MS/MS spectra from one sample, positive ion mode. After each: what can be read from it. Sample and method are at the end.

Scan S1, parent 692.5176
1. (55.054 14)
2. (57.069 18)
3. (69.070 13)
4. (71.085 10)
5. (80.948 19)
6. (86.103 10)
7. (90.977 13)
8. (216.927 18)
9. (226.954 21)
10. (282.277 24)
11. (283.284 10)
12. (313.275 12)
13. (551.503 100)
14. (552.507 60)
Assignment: Ion formula probably C37H75NO8P+. This scan alone may not settle the call. Confidence 0.66. Elutes at 19.3 min.
Peaks:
- m/z 55.054 C4H7+
- m/z 69.070 C5H9+
- m/z 71.085 C5H11+
- m/z 313.275 C19H37O3+
- m/z 551.503 C35H67O4+

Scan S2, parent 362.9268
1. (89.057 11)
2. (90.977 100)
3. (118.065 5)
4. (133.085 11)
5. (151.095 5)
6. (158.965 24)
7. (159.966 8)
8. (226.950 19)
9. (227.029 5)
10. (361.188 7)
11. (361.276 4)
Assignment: Likely salt cluster ion: C5H5O10Na6+. Confidence 0.94. Elutes at 19.3 min.

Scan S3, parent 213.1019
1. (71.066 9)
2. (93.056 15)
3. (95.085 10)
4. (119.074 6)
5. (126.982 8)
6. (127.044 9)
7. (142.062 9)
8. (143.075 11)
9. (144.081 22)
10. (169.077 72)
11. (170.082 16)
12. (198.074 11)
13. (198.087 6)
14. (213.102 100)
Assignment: Ion C13H13N2O+, likely [M+H]+ of C13H12N2O; structure open. Elutes at 19.3 min.

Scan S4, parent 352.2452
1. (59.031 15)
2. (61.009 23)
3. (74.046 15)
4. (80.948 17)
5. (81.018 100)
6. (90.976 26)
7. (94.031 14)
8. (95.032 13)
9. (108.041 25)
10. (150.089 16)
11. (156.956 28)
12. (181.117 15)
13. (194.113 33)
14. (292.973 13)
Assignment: Ion formula probably C18H35NNaO4+. Some main peaks are unassigned, so the spectrum may be mixed. Elutes at 19.3 min.

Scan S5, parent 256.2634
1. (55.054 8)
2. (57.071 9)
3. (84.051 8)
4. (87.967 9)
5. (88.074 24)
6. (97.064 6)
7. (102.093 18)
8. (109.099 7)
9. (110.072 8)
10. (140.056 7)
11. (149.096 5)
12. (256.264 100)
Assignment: Ion formula C16H34NO+; adduct and structure open. Elutes at 19.3 min.

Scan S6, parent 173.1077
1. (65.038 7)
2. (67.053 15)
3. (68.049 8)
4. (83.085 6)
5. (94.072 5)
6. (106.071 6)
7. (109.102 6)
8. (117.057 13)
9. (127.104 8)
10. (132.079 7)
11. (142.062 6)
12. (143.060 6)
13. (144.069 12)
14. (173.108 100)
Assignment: Ion formula probably C11H13N2+. Confidence 0.80. Elutes at 19.3 min.
Peaks:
- m/z 65.038 C5H5+
- m/z 67.053 C5H7+
- m/z 68.049 C4H6N+
- m/z 117.057 C8H7N+•
- m/z 143.060 C9H7N2+ loss of C2H6
- m/z 144.069 C9H8N2+•
- m/z 173.108 C11H13N2+ precursor

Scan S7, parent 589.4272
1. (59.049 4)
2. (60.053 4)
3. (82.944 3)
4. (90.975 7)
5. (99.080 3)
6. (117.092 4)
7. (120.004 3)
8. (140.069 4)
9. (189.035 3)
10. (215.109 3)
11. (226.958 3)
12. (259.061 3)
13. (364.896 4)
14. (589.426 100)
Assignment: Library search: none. No confident formula. Small ions: 117.092 C6H13O2+, 59.049 C3H7O+. Elutes at 19.3 min.

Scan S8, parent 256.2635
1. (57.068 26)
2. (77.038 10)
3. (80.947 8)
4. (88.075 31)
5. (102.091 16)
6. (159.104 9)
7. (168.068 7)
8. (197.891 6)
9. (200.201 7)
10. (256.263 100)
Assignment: Ion C16H34NO+, likely [M+H]+ of C16H33NO; structure open. Elutes at 19.3 min.

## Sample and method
Source: Pseudomonas aeruginosa
Mass spectrometer: timsTOF Pro
Time: grown to OD600 about 2
Method: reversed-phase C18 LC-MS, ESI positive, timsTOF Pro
Extract: methanol
Material: bacterial cell pellet
Medium: LB medium
Strain: isolate MHH17767
Dataset: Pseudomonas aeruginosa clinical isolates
Keywords: Pseudomonas aeruginosa
Repository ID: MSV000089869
